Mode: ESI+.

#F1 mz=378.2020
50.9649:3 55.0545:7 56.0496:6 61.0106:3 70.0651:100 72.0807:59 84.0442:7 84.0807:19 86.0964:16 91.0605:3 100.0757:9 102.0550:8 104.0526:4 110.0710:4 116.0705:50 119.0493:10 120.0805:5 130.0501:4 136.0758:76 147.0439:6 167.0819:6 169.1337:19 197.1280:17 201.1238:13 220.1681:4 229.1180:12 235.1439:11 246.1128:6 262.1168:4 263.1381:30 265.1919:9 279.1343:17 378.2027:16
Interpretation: Tentatively Val-Tyr-Pro, CC(C)C(N)C(=O)NC(Cc1ccc(O)cc1)C(=O)N1CCCC1C(=O)O or a related isomer (C19H27N3O5, [M+H]+). This scan alone may not settle the call. Retention 198 s.
Annotated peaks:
- 378.2027 C19H28N3O5+ precursor
- 279.1343 C14H19N2O4+ (loss of C5H9NO)
- 265.1919 C15H25N2O2+
- 263.1381 C14H19N2O3+
- 246.1128 C14H16NO3+
- 235.1439 C13H19N2O2+
- 229.1180 C10H17N2O4+
- 201.1238 C9H17N2O3+
- 197.1280 C10H17N2O2+
- 169.1337 C9H17N2O+
- 167.0819 C8H11N2O2+
- 147.0439 C9H7O2+
- 136.0758 C8H10NO+
- 130.0501 C5H8NO3+
- 120.0805 C8H10N+
- 119.0493 C8H7O+
- 116.0705 C5H10NO2+
- 110.0710 C5H8N3+
- 102.0550 C4H8NO2+
- 100.0757 C5H10NO+
- 86.0964 C5H12N+
- 84.0807 C5H10N+
- 84.0442 C4H6NO+
- 72.0807 C4H10N+
- 70.0651 C4H8N+
- 56.0496 C3H6N+
- 55.0545 C4H7+
Possible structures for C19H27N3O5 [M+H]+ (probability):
- Val-Tyr-Pro, CC(C)C(N)C(=O)NC(Cc1ccc(O)cc1)C(=O)N1CCCC1C(=O)O, p=0.20
- Tyr-Val-Pro, CC(C)C(NC(=O)C(N)Cc1ccc(O)cc1)C(=O)N1CCCC1C(=O)O, p=0.17
- other, p=0.63

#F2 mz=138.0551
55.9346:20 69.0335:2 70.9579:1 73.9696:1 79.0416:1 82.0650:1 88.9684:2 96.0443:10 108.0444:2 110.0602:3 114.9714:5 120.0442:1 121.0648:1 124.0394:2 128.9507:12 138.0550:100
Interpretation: Ion formula C7H8NO2+; adduct and structure open. Retention 198 s.

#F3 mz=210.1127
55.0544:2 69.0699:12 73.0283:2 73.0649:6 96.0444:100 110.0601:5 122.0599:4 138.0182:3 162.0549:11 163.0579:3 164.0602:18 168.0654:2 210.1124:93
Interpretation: Best ion formula, uncertain: C11H16NO3+. Retention 202 s.
Annotated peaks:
- 210.1124 C11H16NO3+ precursor
- 162.0549 C9H8NO2+ (loss of C2H8O)
- 110.0601 C6H8NO+
- 96.0444 C5H6NO+
- 73.0649 C4H9O+
- 69.0699 C5H9+
Possible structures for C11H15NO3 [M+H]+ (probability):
- 2-(3-hydroxypyridin-1-ium-1-yl)-4-methylpentanoate, CC(C)CC(C(=O)[O-])[n+]1cccc(O)c1, p=0.14
- other, p=0.86

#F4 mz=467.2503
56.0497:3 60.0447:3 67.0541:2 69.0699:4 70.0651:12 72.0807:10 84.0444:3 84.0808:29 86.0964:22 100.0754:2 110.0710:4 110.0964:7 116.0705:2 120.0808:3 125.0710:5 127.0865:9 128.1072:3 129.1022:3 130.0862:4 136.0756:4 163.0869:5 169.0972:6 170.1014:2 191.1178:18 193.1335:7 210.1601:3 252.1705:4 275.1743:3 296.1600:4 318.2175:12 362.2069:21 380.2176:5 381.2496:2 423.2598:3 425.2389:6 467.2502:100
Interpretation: Best ion formula, uncertain: C22H35N4O7+. Retention 202 s.
Annotated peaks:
- 467.2502 C22H35N4O7+ precursor
- 425.2389 C20H33N4O6+ (loss of C2H2O)
- 423.2598 C21H35N4O5+ (loss of CO2)
- 381.2496 C19H33N4O4+ (loss of C3H2O3)
- 380.2176 C19H30N3O5+ (loss of C3H5NO2)
- 362.2069 C19H28N3O4+
- 318.2175 C18H28N3O2+
- 296.1600 C14H22N3O4+
- 275.1743 C16H23N2O2+
- 252.1705 C13H22N3O2+
- 210.1601 C11H20N3O+
- 193.1335 C11H17N2O+
- 191.1178 C11H15N2O+
- 169.0972 C8H13N2O2+
- 163.0869 C9H11N2O+
- 136.0756 C8H10NO+
- 130.0862 C6H12NO2+
- 129.1022 C6H13N2O+
- 128.1072 C7H14NO+
- 127.0865 C6H11N2O+
- 125.0710 C6H9N2O+
- 120.0808 C8H10N+
- 116.0705 C5H10NO2+
- 110.0964 C7H12N+
- 110.0710 C5H8N3+
- 100.0754 C5H10NO+
- 86.0964 C5H12N+
- 84.0808 C5H10N+
- 84.0444 C4H6NO+
- 72.0807 C4H10N+
- 70.0651 C4H8N+
- 69.0699 C5H9+
- 67.0541 C5H7+
- 60.0447 C2H6NO+
- 56.0497 C3H6N+
Possible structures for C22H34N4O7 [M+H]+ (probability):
- CC(=O)NC(CCCCN=c1ccn(CCCCC(NC(C)=O)C(=O)O)c(C)c1O)C(=O)O, p=0.11
- other, p=0.89

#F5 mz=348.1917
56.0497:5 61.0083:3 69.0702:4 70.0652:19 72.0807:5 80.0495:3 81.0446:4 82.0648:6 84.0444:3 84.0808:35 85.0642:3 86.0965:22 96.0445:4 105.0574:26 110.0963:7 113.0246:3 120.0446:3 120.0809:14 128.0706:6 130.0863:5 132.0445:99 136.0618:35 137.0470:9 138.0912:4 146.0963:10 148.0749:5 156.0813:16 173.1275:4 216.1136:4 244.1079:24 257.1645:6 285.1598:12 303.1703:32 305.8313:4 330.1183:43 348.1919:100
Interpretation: Best ion formula, uncertain: C18H26N3O4+. This ion alone may not settle the call. Retention 200 s.
Annotated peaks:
- 348.1919 C18H26N3O4+ precursor
- 303.1703 C17H23N2O3+ (loss of CH3NO)
- 285.1598 C17H21N2O2+ (loss of CH5NO2)
- 257.1645 C16H21N2O+ (loss of C2H5NO3)
- 244.1079 C13H14N3O2+
- 216.1136 C12H14N3O+
- 173.1275 C8H17N2O2+
- 156.0813 C11H10N+
- 148.0749 C9H10NO+
- 146.0963 C10H12N+
- 138.0912 C8H12NO+
- 132.0445 C8H6NO+
- 130.0863 C6H12NO2+
- 128.0706 C6H10NO2+
- 120.0809 C8H10N+
- 110.0963 C7H12N+
- 105.0574 C7H7N+•
- 86.0965 C5H12N+
- 84.0808 C5H10N+
- 82.0648 C5H8N+
- 81.0446 C4H5N2+
- 72.0807 C4H10N+
- 70.0652 C4H8N+
- 56.0497 C3H6N+

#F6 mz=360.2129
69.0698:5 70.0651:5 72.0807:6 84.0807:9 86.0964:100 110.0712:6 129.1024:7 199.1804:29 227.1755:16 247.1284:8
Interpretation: Ion C16H30N3O6+, likely [M+H]+ of C16H29N3O6; structure open. Retention 200 s.
Annotated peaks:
- 247.1284 C10H19N2O5+
- 227.1755 C12H23N2O2+
- 199.1804 C11H23N2O+
- 129.1024 C6H13N2O+
- 110.0712 C5H8N3+
- 86.0964 C5H12N+
- 84.0807 C5H10N+
- 72.0807 C4H10N+
- 70.0651 C4H8N+
- 69.0698 C5H9+
Possible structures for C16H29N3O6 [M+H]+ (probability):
- Ile-Ile-Asp, CCC(C)C(N)C(=O)NC(C(=O)NC(CC(=O)O)C(=O)O)C(C)CC, p=0.11
- Ile-Leu-Asp, CCC(C)C(N)C(=O)NC(CC(C)C)C(=O)NC(CC(=O)O)C(=O)O, p=0.09
- Leu-Ile-Asp, CCC(C)C(NC(=O)C(N)CC(C)C)C(=O)NC(CC(=O)O)C(=O)O, p=0.08
- Leu-Leu-Asp, CC(C)CC(N)C(=O)NC(CC(C)C)C(=O)NC(CC(=O)O)C(=O)O, p=0.06
- other, p=0.66

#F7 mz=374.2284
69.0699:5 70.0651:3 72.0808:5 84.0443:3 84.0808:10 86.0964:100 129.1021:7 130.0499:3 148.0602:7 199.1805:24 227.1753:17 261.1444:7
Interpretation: Tentatively Ile-Ile-Glu, CCC(C)C(N)C(=O)NC(C(=O)NC(CCC(=O)O)C(=O)O)C(C)CC or a related isomer (C17H31N3O6, [M+H]+). Retention 202 s.
Annotated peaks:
- 261.1444 C11H21N2O5+
- 227.1753 C12H23N2O2+
- 199.1805 C11H23N2O+
- 148.0602 C5H10NO4+
- 129.1021 C6H13N2O+
- 86.0964 C5H12N+
- 84.0808 C5H10N+
- 72.0808 C4H10N+
- 69.0699 C5H9+
Possible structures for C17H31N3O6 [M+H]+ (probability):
- Ile-Ile-Glu, CCC(C)C(N)C(=O)NC(C(=O)NC(CCC(=O)O)C(=O)O)C(C)CC, p=0.17
- Leu-Leu-Glu, CC(C)CC(N)C(=O)NC(CC(C)C)C(=O)NC(CCC(=O)O)C(=O)O, p=0.10
- Ile-Leu-Glu, CCC(C)C(N)C(=O)NC(CC(C)C)C(=O)NC(CCC(=O)O)C(=O)O, p=0.07
- Leu-Ile-Glu, CCC(C)C(NC(=O)C(N)CC(C)C)C(=O)NC(CCC(=O)O)C(=O)O, p=0.05
- other, p=0.61

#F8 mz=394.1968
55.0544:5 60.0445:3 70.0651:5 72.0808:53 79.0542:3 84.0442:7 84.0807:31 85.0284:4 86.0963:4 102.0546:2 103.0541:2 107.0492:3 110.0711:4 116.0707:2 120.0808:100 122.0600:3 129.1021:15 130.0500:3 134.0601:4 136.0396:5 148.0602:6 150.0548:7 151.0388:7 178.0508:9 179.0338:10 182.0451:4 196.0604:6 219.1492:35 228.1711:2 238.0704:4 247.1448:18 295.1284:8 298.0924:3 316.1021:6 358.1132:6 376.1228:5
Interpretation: Tentatively Val-Phe-Glu, CC(C)C(N)C(=O)NC(Cc1ccccc1)C(=O)NC(CCC(=O)O)C(=O)O or a related isomer (C19H27N3O6, [M+H]+). Retention 199 s.
Annotated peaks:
- 295.1284 C14H19N2O5+ (loss of C5H9NO)
- 247.1448 C14H19N2O2+
- 219.1492 C13H19N2O+
- 196.0604 C9H10NO4+
- 182.0451 C8H8NO4+
- 179.0338 C9H7O4+
- 178.0508 C9H8NO3+
- 151.0388 C8H7O3+
- 150.0548 C8H8NO2+
- 148.0602 C5H10NO4+
- 136.0396 C7H6NO2+
- 129.1021 C6H13N2O+
- 120.0808 C8H10N+
- 86.0963 C5H12N+
- 84.0807 C5H10N+
- 84.0442 C4H6NO+
- 72.0808 C4H10N+
- 70.0651 C4H8N+
- 55.0544 C4H7+
Possible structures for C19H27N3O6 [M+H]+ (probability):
- Val-Phe-Glu, CC(C)C(N)C(=O)NC(Cc1ccccc1)C(=O)NC(CCC(=O)O)C(=O)O, p=0.63
- Phe-Val-Glu, CC(C)C(NC(=O)C(N)Cc1ccccc1)C(=O)NC(CCC(=O)O)C(=O)O, p=0.04
- Val-Glu-Phe, CC(C)C(N)C(=O)NC(CCC(=O)O)C(=O)NC(Cc1ccccc1)C(=O)O, p=0.03
- other, p=0.30

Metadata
Organism: Mus musculus
Mass spectrometer: Q Exactive
Genotype: heterozygous Baat knockout
Material: feces
Extract: 70% methanol
Data set: BAAT knockout mouse metabolome
